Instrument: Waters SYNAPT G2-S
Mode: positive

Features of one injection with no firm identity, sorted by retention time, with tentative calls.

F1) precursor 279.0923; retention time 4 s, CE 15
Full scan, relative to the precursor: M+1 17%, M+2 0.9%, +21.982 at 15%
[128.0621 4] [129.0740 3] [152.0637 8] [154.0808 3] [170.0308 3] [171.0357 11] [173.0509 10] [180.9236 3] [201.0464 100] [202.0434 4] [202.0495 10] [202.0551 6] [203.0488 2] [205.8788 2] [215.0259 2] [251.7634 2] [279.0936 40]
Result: [M+H]+ of C18H15OP; best candidate, uncertain: Triphenylphosphine oxide, O=P(c1ccccc1)(c1ccccc1)c1ccccc1. Likely class: Benzene and substituted derivatives. This scan alone may not settle the call.
Peak assignments: m/z 279.0936 precursor; m/z 201.0464 C12H10OP+ (C6H6 lost)
Possible structures for C18H15OP [M+H]+ (probability): Triphenylphosphine oxide, O=P(c1ccccc1)(c1ccccc1)c1ccccc1: 67%; something else: 33%

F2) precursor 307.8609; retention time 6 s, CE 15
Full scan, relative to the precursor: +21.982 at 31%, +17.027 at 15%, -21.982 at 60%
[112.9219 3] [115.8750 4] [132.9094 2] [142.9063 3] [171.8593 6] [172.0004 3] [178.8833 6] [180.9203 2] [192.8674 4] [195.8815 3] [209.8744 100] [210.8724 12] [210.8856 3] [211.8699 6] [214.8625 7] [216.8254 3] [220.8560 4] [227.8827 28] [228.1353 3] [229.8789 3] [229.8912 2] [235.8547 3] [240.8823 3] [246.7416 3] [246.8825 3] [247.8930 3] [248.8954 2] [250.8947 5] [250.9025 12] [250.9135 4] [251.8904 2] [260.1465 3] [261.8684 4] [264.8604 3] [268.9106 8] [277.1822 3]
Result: Likely inorganic or metal-containing ion. This scan alone may not settle the call.

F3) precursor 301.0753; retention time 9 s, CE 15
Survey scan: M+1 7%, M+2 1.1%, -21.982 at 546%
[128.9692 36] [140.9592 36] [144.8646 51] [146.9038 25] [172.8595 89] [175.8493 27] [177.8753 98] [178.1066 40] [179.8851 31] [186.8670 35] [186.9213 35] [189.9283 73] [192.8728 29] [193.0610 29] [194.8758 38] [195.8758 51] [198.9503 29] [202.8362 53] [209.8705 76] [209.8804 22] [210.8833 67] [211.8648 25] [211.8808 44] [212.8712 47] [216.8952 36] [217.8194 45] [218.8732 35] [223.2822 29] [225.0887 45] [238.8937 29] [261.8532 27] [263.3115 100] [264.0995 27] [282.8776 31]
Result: Best ion formula, uncertain: C18H15NaOP+. Another ion of the same compound would help confirm this. Much of the strong signal is not assigned to this ion.

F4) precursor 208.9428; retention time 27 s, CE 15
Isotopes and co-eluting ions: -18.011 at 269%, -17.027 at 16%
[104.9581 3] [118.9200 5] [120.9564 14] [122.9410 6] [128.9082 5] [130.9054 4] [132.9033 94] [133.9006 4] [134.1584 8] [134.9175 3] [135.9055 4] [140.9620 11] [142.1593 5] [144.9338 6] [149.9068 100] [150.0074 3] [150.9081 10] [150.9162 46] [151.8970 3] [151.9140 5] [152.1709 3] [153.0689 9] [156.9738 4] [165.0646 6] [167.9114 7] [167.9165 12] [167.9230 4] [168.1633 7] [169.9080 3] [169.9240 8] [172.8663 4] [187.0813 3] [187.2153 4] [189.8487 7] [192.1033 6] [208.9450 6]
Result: Likely inorganic or metal-containing ion.

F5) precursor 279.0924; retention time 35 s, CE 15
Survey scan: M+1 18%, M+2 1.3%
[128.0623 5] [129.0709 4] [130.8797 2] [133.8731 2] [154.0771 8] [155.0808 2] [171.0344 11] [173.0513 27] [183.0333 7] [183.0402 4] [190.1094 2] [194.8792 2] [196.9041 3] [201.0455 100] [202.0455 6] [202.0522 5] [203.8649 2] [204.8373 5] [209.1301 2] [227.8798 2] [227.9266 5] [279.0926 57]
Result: The ion is C18H16OP+. This scan alone may not settle the call.

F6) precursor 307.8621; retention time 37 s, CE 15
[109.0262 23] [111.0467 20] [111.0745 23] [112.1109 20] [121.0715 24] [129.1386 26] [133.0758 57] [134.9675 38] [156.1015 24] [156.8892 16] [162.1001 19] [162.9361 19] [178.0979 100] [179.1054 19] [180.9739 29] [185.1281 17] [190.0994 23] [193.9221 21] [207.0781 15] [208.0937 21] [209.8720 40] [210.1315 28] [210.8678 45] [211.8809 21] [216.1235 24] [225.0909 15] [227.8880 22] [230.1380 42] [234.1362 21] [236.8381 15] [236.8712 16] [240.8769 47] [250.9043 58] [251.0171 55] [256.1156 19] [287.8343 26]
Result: Likely inorganic or metal-containing ion. This scan alone may not settle the call. The spectrum may be mixed.

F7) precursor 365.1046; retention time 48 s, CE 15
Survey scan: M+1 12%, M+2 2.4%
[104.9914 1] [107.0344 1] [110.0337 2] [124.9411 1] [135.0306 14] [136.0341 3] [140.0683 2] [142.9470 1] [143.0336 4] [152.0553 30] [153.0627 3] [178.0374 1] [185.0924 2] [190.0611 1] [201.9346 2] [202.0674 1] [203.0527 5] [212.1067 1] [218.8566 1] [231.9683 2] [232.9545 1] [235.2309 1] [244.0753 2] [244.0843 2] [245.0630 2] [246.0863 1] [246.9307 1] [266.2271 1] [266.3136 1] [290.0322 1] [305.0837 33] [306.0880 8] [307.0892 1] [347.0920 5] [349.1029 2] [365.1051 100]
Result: Tentatively Melibiose, OCC1OC(OCC2OC(O)C(O)C(O)C2O)C(O)C(O)C1O or a related isomer (C12H22O11, [M+Na]+).

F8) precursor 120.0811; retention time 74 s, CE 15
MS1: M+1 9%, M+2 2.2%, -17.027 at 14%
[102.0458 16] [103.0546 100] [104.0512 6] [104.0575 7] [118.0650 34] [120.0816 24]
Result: Mass differences fit NH3 to 103.0546. Small ions: 118.0650 C8H8N+, 103.0546 C8H7+. No formula scored well. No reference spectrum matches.
